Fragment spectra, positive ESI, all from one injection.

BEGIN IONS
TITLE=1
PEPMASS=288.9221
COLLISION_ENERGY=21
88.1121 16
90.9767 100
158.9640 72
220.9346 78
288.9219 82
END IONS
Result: Likely inorganic or metal-containing ion. This scan alone may not settle the call. (p = 0.78). Retention time: 25.8 min.

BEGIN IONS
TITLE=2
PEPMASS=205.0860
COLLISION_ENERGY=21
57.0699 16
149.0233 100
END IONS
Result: Composition C12H13O3+; not identified further. This scan alone may not settle the call. (p = 0.95). Retention time: 25.8 min.
Candidates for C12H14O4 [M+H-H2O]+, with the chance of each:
  Diethyl phthalate, CCOC(=O)c1ccccc1C(=O)OCC: 30%
  Monobutyl phthalate, CCCCOC(=O)c1ccccc1C(=O)O: 5%
  not listed: 65%
Peak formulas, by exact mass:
  57.0699: C4H9+ loss of C8H4O3
  149.0233: C8H5O3+ loss of C4H8

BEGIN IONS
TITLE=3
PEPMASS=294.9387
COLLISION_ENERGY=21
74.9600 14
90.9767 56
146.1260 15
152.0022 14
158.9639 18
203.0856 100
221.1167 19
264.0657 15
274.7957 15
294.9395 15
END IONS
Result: Reads as salt cluster ion (C4O4F6Na3+). (p = 0.96). Retention time: 25.8 min.

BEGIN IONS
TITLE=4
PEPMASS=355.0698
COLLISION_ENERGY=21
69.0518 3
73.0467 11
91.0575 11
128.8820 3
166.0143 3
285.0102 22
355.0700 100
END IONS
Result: Likely siloxane background ion. (p = 0.95). Retention time: 25.8 min.

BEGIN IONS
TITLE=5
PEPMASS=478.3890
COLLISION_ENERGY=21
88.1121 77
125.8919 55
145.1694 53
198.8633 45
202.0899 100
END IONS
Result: Tentative composition C29H52NO4+. This scan alone may not settle the call. Much of the strong signal is not assigned to this ion. Retention time: 25.8 min.

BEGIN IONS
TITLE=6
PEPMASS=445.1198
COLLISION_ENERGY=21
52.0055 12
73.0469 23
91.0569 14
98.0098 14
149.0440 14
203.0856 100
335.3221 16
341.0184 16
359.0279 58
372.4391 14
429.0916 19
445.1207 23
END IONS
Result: Likely siloxane background ion. (p = 0.95). Retention time: 25.8 min.

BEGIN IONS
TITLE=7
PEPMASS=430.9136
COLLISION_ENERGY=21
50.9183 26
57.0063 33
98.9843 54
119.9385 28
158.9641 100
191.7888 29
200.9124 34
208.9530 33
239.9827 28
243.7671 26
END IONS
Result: Likely inorganic or metal-containing ion. (p = 0.65) The spectrum may be mixed. Retention time: 25.8 min.

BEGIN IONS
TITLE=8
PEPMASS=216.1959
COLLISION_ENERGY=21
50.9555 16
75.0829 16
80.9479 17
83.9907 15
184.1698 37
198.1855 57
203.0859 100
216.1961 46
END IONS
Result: Composition C12H26NO2+; not identified further. This scan alone may not settle the call. Retention time: 25.8 min.

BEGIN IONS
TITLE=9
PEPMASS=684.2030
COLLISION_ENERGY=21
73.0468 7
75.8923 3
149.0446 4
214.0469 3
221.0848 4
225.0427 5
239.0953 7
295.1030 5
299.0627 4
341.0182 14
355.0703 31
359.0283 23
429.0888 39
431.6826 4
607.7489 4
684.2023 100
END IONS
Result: Likely siloxane background ion. (p = 0.95). Retention time: 25.8 min.

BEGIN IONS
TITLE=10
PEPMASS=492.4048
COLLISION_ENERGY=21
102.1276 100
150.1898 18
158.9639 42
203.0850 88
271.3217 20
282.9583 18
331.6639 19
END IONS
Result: Tentative composition C30H54NO4+. This scan alone may not settle the call. Retention time: 25.8 min.

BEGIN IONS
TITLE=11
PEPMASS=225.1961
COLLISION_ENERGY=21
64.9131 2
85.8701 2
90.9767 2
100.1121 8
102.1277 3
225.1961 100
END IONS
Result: C13H25N2O+; most likely C13H24N2O as [M+H]+. No structure assigned. (p = 0.71). Retention time: 25.8 min.
Candidates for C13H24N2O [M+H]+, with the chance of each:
  Dicyclohexylurea, O=C(NC1CCCCC1)NC1CCCCC1: 36%
  not listed: 64%
Peak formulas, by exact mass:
  100.1121: C6H14N+ loss of C7H11NO
  102.1277: C6H16N+ loss of C7H9NO
  225.1961: C13H25N2O+ (precursor)

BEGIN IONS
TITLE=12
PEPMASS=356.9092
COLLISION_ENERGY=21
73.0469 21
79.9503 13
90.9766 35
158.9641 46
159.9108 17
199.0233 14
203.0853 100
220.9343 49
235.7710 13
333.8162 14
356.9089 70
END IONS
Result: Likely inorganic or metal-containing ion. (p = 0.80). Retention time: 25.8 min.

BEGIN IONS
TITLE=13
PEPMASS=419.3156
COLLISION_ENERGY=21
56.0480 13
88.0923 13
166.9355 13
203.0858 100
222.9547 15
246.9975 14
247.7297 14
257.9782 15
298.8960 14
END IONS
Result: Tentative composition C26H43O4+. Retention time: 25.8 min.

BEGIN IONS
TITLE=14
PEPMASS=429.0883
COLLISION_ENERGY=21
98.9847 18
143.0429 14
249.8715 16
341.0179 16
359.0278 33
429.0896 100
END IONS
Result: Likely siloxane background ion. This scan alone may not settle the call. (p = 0.93) The spectrum may be mixed. Retention time: 25.8 min.

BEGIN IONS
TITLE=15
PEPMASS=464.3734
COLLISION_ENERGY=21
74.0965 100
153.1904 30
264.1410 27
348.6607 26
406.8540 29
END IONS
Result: Tentative composition C28H50NO4+. Much of the strong signal is not assigned to this ion. Retention time: 25.8 min.

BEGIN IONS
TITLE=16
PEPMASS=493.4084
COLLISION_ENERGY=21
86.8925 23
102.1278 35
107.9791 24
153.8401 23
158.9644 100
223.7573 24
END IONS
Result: Tentative composition C30H54NO4+. The selected precursor is its M+1 isotope peak. The spectrum may be mixed. Retention time: 25.8 min.

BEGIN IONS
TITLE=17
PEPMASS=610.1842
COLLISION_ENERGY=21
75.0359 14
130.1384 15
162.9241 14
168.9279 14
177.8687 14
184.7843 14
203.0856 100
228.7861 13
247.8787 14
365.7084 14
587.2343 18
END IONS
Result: Likely siloxane background ion. This scan alone may not settle the call. (p = 0.93). Retention time: 25.8 min.

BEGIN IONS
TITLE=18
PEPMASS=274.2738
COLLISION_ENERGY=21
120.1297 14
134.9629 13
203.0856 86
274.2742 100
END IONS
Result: Tentative composition C16H36NO2+. Much of the strong signal is not assigned to this ion. Retention time: 25.8 min.

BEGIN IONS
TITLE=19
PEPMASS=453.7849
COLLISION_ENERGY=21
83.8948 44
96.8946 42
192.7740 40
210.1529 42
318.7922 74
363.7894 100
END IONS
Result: Likely inorganic or metal-containing ion. (p = 0.65). Retention time: 25.8 min.

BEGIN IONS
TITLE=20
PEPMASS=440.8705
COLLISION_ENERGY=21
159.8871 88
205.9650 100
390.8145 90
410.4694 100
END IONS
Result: Likely inorganic or metal-containing ion. (p = 0.65). Retention time: 25.9 min.

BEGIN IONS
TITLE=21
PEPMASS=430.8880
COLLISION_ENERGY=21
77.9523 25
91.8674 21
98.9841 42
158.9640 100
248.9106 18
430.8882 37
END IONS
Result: Likely inorganic or metal-containing ion. (p = 0.65) The spectrum may be mixed. Retention time: 25.9 min.

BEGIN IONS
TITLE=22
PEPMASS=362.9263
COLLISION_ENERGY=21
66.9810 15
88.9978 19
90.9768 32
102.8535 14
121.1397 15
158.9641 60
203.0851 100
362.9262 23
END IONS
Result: Reads as salt cluster ion (C5H5O10Na6+). (p = 0.86). Retention time: 25.9 min.

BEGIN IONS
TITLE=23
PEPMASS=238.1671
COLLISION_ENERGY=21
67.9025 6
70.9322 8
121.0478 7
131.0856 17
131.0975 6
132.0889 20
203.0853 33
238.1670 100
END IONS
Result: Composition C18H21+; not identified further. The selected precursor is its M+1 isotope peak. Retention time: 25.9 min.

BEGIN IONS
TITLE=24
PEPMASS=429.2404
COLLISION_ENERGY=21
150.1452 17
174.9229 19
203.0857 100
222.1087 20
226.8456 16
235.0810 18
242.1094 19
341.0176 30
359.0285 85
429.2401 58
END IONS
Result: Likely siloxane background ion. This scan alone may not settle the call. (p = 0.93) The spectrum may be mixed. Retention time: 25.9 min.

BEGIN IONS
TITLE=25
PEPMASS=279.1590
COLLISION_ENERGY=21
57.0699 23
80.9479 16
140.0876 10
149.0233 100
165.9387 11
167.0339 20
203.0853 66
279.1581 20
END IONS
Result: Tentatively MEHP, CCCCC(CC)COC(=O)c1ccccc1C(=O)O (C16H22O4, [M+H]+). (p = 0.61). Retention time: 25.9 min.
Candidates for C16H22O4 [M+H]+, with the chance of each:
  MEHP, CCCCC(CC)COC(=O)c1ccccc1C(=O)O: 61%
  Octyl hydrogen phthalate, CCCCCCCCOC(=O)c1ccccc1C(=O)O: 4%
  not listed: 35%
Peak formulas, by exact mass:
  57.0699: C4H9+
  149.0233: C8H5O3+ loss of C8H18O
  167.0339: C8H7O4+ loss of C8H16
  279.1581: C16H23O4+ (precursor)

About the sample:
Organism or sample type: Homo sapiens; human cytomegalovirus
MS platform: Thermo Orbitrap Exploris 240
Study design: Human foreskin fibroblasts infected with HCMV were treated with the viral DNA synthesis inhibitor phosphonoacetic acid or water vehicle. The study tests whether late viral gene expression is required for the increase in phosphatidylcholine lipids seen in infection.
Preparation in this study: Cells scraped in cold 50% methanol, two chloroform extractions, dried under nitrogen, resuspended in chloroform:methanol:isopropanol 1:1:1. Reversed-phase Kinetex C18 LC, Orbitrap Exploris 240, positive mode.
Time: 72 hours post infection
Material: cultured primary fibroblast cells
Treatment: HCMV infection with phosphonoacetic acid
Method: positive mode, reversed phase C18
Dose: 100 ug/mL
Strain: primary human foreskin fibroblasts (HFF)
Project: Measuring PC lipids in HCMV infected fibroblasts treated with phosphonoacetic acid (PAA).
